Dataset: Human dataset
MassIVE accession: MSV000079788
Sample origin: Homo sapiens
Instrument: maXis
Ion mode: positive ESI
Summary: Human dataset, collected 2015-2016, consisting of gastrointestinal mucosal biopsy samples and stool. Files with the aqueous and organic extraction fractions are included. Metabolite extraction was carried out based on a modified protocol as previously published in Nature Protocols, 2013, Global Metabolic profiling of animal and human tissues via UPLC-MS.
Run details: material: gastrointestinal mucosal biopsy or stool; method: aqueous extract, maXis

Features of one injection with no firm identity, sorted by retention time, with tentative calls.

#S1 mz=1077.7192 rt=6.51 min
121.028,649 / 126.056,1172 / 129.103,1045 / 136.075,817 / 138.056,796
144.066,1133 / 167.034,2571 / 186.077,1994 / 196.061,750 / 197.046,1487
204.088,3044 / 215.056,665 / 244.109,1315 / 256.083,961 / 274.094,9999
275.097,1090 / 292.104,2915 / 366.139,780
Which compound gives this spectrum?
Low-mass fragments fit 136.075 C8H10NO+.

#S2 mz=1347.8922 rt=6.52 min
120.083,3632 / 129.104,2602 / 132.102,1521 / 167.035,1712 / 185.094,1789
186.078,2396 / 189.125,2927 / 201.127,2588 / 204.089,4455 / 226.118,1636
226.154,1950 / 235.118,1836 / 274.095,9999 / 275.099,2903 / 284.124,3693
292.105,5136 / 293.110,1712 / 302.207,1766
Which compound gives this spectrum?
No confident match or formula.

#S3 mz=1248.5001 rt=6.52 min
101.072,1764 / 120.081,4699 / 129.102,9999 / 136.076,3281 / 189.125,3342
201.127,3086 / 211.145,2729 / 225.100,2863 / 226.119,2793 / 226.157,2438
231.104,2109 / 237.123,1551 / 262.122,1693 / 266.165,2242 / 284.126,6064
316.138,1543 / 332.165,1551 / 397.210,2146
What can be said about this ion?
No annotation.

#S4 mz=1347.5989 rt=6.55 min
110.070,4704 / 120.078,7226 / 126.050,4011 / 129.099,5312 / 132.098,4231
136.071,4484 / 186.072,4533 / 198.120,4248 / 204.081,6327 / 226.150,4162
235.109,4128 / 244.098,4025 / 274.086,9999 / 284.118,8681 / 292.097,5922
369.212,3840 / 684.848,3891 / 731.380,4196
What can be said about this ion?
Low-mass fragments fit 110.070 C5H8N3+.

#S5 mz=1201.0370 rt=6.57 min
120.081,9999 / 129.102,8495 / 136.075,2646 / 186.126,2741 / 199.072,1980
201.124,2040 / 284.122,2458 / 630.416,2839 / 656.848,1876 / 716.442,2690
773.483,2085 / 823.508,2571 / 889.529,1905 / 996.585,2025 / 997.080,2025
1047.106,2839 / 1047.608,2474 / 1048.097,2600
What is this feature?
Unknown.

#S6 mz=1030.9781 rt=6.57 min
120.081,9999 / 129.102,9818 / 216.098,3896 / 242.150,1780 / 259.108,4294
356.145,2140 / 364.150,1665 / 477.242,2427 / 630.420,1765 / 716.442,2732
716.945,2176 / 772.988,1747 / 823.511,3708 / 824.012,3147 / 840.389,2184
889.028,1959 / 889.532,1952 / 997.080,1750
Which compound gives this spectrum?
Unknown.

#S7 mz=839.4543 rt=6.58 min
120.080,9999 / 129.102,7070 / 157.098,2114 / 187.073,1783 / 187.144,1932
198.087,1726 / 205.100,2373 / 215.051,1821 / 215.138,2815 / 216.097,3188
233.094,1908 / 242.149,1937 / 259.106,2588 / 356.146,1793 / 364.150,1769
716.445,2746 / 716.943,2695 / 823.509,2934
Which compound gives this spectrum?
Not annotated.

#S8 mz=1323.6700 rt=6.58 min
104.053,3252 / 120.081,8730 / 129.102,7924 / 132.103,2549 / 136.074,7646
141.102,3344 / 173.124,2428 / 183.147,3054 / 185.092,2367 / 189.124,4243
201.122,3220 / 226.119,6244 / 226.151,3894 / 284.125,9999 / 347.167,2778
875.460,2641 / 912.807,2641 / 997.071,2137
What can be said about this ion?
Low-mass fragments fit 141.102 C7H13N2O+.

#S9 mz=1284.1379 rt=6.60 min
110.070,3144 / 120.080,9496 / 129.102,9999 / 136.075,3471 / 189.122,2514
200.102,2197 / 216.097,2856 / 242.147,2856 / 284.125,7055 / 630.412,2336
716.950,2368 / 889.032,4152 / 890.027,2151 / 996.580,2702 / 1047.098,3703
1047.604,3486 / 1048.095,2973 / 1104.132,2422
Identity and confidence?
No confident match or formula.

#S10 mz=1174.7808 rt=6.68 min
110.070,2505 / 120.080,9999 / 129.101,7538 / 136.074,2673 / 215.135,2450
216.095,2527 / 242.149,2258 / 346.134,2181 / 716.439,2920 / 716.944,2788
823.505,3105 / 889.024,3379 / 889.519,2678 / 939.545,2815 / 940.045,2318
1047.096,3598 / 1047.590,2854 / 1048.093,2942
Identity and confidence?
Low-mass fragments fit 110.070 C5H8N3+.

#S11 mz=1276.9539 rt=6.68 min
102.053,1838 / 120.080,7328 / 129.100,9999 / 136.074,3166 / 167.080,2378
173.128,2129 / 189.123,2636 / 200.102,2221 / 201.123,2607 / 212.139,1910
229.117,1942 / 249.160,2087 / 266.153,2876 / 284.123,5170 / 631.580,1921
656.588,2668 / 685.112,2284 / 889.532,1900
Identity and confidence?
No confident match or formula.

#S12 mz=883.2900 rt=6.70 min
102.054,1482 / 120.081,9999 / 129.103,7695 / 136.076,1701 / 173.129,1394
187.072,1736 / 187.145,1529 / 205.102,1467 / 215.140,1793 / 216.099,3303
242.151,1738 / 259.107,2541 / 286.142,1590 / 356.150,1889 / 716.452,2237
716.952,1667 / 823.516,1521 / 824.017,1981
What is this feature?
Low-mass fragments fit 136.076 C8H10NO+, 102.054 C4H8NO2+.

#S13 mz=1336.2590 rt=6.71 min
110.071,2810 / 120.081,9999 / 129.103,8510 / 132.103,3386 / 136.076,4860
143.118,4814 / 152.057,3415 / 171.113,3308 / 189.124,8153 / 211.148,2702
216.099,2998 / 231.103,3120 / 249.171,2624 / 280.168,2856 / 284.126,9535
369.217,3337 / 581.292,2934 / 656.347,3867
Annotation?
Low-mass fragments fit 143.118 C7H15N2O+.

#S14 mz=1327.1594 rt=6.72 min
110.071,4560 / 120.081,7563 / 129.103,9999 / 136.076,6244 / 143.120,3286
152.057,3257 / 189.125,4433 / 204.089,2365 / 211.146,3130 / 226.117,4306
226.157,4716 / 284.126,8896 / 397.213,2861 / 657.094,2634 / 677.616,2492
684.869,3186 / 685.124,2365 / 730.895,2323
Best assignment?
Low-mass fragments fit 136.076 C8H10NO+.

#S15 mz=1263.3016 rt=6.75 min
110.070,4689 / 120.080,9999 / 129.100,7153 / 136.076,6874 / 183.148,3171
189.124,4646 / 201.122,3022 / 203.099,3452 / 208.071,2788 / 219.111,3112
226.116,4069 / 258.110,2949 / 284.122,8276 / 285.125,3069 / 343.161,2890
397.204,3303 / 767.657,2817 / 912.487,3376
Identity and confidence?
Low-mass fragments fit 136.076 C8H10NO+.

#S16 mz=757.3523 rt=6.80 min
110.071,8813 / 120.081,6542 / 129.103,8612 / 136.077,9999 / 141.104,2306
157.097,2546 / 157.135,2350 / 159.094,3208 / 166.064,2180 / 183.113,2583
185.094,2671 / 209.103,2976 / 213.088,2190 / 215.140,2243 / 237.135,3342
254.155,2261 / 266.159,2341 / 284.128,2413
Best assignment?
Unassigned.

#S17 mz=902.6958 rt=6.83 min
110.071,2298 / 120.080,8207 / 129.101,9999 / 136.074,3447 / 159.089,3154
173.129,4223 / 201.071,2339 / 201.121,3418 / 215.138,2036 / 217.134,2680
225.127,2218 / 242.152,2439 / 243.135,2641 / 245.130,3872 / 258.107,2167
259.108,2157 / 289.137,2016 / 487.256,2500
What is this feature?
Low-mass fragments fit 110.071 C5H8N3+.

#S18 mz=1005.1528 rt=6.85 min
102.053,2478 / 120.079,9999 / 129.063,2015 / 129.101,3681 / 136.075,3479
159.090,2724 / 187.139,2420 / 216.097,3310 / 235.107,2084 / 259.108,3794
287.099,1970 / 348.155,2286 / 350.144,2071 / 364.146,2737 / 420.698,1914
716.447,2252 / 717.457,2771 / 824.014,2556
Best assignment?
Low-mass fragments fit 159.090 C10H11N2+.

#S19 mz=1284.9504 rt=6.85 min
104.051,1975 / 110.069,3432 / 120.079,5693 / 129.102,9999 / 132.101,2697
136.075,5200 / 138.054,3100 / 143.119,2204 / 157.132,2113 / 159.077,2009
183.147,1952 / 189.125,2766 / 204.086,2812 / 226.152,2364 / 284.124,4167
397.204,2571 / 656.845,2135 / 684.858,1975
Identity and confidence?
Low-mass fragments fit 136.075 C8H10NO+.

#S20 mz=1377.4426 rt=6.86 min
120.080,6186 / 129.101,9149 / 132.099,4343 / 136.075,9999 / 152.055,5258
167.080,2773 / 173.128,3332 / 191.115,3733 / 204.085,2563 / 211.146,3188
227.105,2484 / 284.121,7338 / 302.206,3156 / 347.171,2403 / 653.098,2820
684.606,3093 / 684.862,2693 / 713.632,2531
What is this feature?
Low-mass fragments fit 136.075 C8H10NO+.

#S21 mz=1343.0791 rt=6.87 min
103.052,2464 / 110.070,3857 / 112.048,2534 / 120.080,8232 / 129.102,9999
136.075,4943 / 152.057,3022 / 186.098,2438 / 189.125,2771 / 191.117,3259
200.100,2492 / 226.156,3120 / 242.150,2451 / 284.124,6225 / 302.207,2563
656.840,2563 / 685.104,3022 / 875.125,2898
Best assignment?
Low-mass fragments fit 136.075 C8H10NO+.

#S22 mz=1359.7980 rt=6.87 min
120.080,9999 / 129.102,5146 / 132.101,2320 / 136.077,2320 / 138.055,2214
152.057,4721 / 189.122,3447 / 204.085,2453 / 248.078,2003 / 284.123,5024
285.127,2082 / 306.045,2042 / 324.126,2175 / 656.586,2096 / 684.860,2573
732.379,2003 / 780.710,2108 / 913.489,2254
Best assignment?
Low-mass fragments fit 138.055 C7H8NO2+, 132.101 C6H14NO2+.

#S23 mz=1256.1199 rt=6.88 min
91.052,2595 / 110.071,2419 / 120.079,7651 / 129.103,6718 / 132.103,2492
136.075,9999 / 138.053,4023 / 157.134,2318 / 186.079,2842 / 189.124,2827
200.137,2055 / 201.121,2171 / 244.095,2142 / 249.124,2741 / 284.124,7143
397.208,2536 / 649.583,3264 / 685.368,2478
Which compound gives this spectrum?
Low-mass fragments fit 110.071 C5H8N3+.

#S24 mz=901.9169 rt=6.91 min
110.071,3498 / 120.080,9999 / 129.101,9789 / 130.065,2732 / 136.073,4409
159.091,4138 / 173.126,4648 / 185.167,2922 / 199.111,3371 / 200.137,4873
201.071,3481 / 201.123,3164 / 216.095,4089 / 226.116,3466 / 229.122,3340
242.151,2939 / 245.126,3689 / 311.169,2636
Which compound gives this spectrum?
Low-mass fragments fit 159.091 C10H11N2+, 130.065 C9H8N+.

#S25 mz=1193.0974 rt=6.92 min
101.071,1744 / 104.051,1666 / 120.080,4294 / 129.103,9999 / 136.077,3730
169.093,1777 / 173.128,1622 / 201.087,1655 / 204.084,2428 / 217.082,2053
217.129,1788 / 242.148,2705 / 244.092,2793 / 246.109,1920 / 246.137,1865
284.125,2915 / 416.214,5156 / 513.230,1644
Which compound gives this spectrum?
Low-mass fragments fit 101.071 C4H9N2O+.
